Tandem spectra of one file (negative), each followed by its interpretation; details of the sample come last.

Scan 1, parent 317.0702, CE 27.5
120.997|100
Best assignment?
Best ion formula, uncertain: C13H17O7S-. (p = 0.87).
Peaks:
120.997 = C3H5O3S-

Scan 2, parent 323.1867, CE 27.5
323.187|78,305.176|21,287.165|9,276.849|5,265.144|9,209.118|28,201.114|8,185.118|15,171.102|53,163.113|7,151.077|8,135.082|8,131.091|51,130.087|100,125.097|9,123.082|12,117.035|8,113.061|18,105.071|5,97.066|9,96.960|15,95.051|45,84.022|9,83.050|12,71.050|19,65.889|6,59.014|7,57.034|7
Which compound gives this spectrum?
Best ion formula, uncertain: C18H27O5-. This spectrum alone may not be enough to confirm it. (p = 0.57).
Peaks:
57.034 = C3H5O-
59.014 = C2H3O2-
71.050 = C4H7O-
83.050 = C5H7O-
95.051 = C6H7O-
97.066 = C6H9O-
105.071 = C8H9-
113.061 = C6H9O2-
117.035 = C8H5O-
123.082 = C8H11O-
125.097 = C8H13O-
135.082 = C9H11O-
151.077 = C9H11O2-
163.113 = C11H15O-
171.102 = C9H15O3-
185.118 = C10H17O3-
201.114 = C10H17O4-
209.118 = C12H17O3-
265.144 = C15H21O4-
287.165 = C18H23O3-
305.176 = C18H25O4-
323.187 = C18H27O5- (precursor)

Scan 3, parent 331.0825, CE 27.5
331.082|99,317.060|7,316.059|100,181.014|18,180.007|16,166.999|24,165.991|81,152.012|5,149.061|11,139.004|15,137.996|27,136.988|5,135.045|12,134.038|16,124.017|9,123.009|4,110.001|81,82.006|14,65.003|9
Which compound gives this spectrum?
Tentatively COc1ccc(C2CC(=O)c3c(cc(O)c(OC)c3O)O2)cc1O or a related isomer (C17H16O7, [M-H]-). Likely class: Flavonoids. (p = 0.52).
Peaks:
65.003 = C4HO-
82.006 = C4H2O2-•
134.038 = C8H6O2-•
135.045 = C8H7O2-
149.061 = C9H9O2-
181.014 = C8H5O5-
316.059 = C16H12O7-•
331.082 = C17H15O7- (precursor)

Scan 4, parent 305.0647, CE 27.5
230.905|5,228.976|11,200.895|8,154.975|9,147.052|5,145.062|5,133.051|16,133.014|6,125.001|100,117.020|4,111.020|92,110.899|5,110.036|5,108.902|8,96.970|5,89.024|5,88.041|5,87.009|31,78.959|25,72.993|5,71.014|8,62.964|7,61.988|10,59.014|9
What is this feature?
Neutral losses: C6H12O6 to 125.001. Small ions: 145.062 C5H9N2O3-, 133.051 C5H9O4-, 111.020 C4H3N2O2-, 89.024 C3H5O3-, 87.009 C3H3O3-, 71.014 C3H3O2-, 59.014 C2H3O2-. No confident formula. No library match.

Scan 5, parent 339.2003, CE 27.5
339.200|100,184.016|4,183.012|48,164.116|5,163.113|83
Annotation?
C19H31O3S-; most likely C19H32O3S as [M-H]-. No structure assigned. (p = 0.83).
Peaks:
163.113 = C11H15O-
183.012 = C8H7O3S-
339.200 = C19H31O3S- (precursor)
Candidates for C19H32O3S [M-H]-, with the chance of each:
4-tridecylbenzenesulfonic acid, CCCCCCCCCCCCCc1ccc(S(=O)(=O)O)cc1: 0.06
4-tridecan-3-ylbenzenesulfonic acid, CCCCCCCCCCC(CC)c1ccc(S(=O)(=O)O)cc1: 0.04
2-tridecylbenzenesulfonic acid, CCCCCCCCCCCCCc1ccccc1S(=O)(=O)O: 0.03
none of these: 0.87

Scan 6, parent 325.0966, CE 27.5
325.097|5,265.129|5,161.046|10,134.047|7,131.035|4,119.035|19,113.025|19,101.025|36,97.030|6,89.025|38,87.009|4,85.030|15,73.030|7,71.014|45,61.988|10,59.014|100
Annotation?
Candidate ion formulas, none certain: C12H21O8S- 0.88. Assuming C12H21O8S-: assigned ions: 265.129 C11H21O7-, 161.046 C6H9O5-, 131.035 C5H7O4-, 119.035 C4H7O4-, 113.025 C5H5O3-, 101.025 C4H5O3-, 97.030 C5H5O2-, 89.025 C3H5O3-, 87.009 C3H3O3-, 85.030 C4H5O2-, 73.030 C3H5O2-, 71.014 C3H3O2-, 59.014 C2H3O2-. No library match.

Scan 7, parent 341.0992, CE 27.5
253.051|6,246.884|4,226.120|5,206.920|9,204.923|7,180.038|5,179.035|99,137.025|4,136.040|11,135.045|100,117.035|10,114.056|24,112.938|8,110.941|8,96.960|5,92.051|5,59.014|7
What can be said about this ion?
Candidate ion formulas, none certain: C14H17N2O8- 0.77. The first would be C14H18N2O8 as [M-H]-. Assuming C14H17N2O8-: main product ions: 179.035 C9H7O4-, 137.025 C7H5O3-, 136.040 C7H6NO2-, 135.045 C8H7O2-, 117.035 C8H5O-, 114.056 C5H8NO2-, 92.051 C6H6N-, 59.014 C2H3O2-. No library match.

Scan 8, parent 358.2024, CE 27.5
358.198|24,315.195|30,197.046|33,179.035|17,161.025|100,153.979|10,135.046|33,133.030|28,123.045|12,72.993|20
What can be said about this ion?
Best ion formula, uncertain: C21H28NO4-. (p = 0.78).
Peaks:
72.993 = C2HO3-
123.045 = C7H7O2-
133.030 = C8H5O2-
135.046 = C8H7O2-
161.025 = C9H5O3-
179.035 = C9H7O4-

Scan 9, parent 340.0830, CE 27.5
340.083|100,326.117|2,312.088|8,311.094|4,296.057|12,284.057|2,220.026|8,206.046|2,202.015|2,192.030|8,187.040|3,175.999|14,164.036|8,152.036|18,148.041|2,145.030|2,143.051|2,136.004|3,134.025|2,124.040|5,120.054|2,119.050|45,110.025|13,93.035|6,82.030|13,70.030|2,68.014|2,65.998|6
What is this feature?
Best ion formula, uncertain: C18H14NO6-. (p = 0.87).
Peaks:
65.998 = C3NO-
68.014 = C3H2NO-
70.030 = C3H4NO-
82.030 = C4H4NO-
93.035 = C6H5O-
110.025 = C5H4NO2-
119.050 = C8H7O-
124.040 = C6H6NO2-
134.025 = C7H4NO2-
143.051 = C10H7O-
145.030 = C9H5O2-
148.041 = C8H6NO2-
152.036 = C7H6NO3-
164.036 = C8H6NO3-
187.040 = C11H7O3-
192.030 = C9H6NO4-
206.046 = C10H8NO4-
220.026 = C10H6NO5-
284.057 = C15H10NO5-
296.057 = C16H10NO5-
312.088 = C17H14NO5-
340.083 = C18H14NO6- (precursor)

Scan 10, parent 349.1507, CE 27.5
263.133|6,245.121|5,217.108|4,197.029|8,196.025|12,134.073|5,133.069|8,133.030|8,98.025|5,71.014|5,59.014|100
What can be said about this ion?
Small ions: 134.073 C7H8N3-, 71.014 C3H3O2-, 59.014 C2H3O2-. No confident formula. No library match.

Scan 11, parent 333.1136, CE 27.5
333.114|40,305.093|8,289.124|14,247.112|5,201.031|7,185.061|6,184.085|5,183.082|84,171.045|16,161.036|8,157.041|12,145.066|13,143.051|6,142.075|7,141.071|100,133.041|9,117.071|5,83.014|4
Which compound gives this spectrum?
C21H17O4-; most likely C21H18O4 as [M-H]-. No structure assigned. (p = 0.84).
Peaks:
83.014 = C4H3O2-
117.071 = C9H9-
141.071 = C11H9-
143.051 = C10H7O-
145.066 = C10H9O-
171.045 = C11H7O2-
183.082 = C13H11O-
185.061 = C12H9O2-
289.124 = C20H17O2-
333.114 = C21H17O4- (precursor)

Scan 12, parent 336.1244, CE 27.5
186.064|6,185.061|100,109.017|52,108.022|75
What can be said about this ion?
Tentatively 6-[1-(4-phenoxyphenoxy)propan-2-yloxy]pyridin-3-ol, CC(COc1ccc(Oc2ccccc2)cc1)Oc1ccc(O)cn1 or a related isomer (C20H19NO4, [M-H]-). (p = 0.52).
Peaks:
108.022 = C6H4O2-•
109.017 = C5H3NO2-•
185.061 = C12H9O2-
Candidates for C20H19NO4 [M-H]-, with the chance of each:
6-[1-(4-phenoxyphenoxy)propan-2-yloxy]pyridin-3-ol, CC(COc1ccc(Oc2ccccc2)cc1)Oc1ccc(O)cn1: 0.32
none of these: 0.68

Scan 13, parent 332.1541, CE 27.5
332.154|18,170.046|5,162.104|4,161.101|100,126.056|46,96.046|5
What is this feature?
Candidate ion formulas, none certain: C15H26NO5S- 0.87. The first would be C15H27NO5S as [M-H]-. Assuming C15H26NO5S-: fragments: 170.046 C7H8NO4-, 161.101 C8H17OS-, 126.056 C6H8NO2-, 96.046 C5H6NO-. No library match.

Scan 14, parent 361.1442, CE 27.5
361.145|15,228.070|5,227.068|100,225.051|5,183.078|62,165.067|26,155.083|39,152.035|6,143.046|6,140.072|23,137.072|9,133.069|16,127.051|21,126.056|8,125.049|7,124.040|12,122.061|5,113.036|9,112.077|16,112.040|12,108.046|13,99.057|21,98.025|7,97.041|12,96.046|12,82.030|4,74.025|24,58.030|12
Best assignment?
C15H25N2O6S-; most likely C15H26N2O6S as [M-H]-. No structure assigned. (p = 0.77).
Peaks:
58.030 = C2H4NO-
74.025 = C2H4NO2-
82.030 = C4H4NO-
96.046 = C5H6NO-
97.041 = C4H5N2O-
98.025 = C4H4NO2-
99.057 = C4H7N2O-
108.046 = C6H6NO-
112.040 = C5H6NO2-
112.077 = C6H10NO-
113.036 = C4H5N2O2-
122.061 = C7H8NO-
124.040 = C6H6NO2-
126.056 = C6H8NO2-
127.051 = C5H7N2O2-
133.069 = C6H13OS-
137.072 = C7H9N2O-
140.072 = C7H10NO2-
143.046 = C5H7N2O3-
152.035 = C7H6NO3-
155.083 = C7H11N2O2-
165.067 = C8H9N2O2-
183.078 = C8H11N2O3-
225.051 = C9H9N2O5-
227.068 = C9H11N2O5-
361.145 = C15H25N2O6S- (precursor)

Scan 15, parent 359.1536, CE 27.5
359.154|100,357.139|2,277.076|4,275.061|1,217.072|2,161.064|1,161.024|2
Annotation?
Candidate ion formulas, none certain: C17H27O6S- 0.64. Assuming C17H27O6S-: assigned ions: 277.076 C11H17O6S-, 275.061 C11H15O6S-, 217.072 C9H13O6-, 161.064 C7H13O2S-, 161.024 C9H5O3-. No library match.

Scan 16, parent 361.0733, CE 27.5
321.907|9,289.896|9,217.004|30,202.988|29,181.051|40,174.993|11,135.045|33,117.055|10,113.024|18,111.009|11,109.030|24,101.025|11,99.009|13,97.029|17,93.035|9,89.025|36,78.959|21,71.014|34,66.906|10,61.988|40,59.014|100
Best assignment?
Small ions: 113.024 C5H5O3-, 111.009 C5H3O3-, 109.030 C6H5O2-, 101.025 C4H5O3-, 99.009 C4H3O3-, 97.029 C5H5O2-, 93.035 C6H5O-, 89.025 C3H5O3-, 71.014 C3H3O2-, 59.014 C2H3O2-. No confident formula. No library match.

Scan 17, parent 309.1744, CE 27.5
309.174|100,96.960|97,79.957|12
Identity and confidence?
Likely C12-ae1s (tentative), CCCCCCCCCCCCOCCOS(=O)(=O)O or a close isomer (C14H30O5S, [M-H]-). (p = 0.81).
Peaks:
96.960 = HO4S-
309.174 = C14H29O5S- (precursor)
Candidates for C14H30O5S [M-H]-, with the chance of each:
C12-ae1s (tentative), CCCCCCCCCCCCOCCOS(=O)(=O)O: 0.81
none of these: 0.19

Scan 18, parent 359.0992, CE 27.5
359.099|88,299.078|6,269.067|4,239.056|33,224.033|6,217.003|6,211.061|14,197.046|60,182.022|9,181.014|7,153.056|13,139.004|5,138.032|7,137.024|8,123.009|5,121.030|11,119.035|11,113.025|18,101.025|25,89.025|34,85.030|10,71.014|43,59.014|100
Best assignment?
Tentatively COc1cc(C(=O)OCC2OC(O)C(O)C(O)C2O)cc(OC)c1O or a related isomer (C15H20O10, [M-H]-). (p = 0.64).
Peaks:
59.014 = C2H3O2-
71.014 = C3H3O2-
85.030 = C4H5O2-
89.025 = C3H5O3-
101.025 = C4H5O3-
113.025 = C5H5O3-
119.035 = C4H7O4-
121.030 = C7H5O2-
137.024 = C7H5O3-
153.056 = C8H9O3-
181.014 = C8H5O5-
197.046 = C9H9O5-
211.061 = C10H11O5-
239.056 = C11H11O6-
269.067 = C12H13O7-
299.078 = C13H15O8-
359.099 = C15H19O10- (precursor)
Candidates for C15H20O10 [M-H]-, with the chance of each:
COc1cc(C(=O)OCC2OC(O)C(O)C(O)C2O)cc(OC)c1O: 0.64
none of these: 0.36

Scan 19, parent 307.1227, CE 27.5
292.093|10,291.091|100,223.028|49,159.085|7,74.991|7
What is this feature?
Candidate ion formulas, none certain: C13H23O6S- 0.57. The first would be C13H24O6S as [M-H]-. Assuming C13H23O6S-: assigned ions: 291.091 C12H19O6S-, 223.028 C7H11O6S-, 159.085 C8H15OS-, 74.991 C2H3OS-. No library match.

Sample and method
Organism listed for the study: Scutellaria barbata
Mass spectrometer: Q Exactive
Project: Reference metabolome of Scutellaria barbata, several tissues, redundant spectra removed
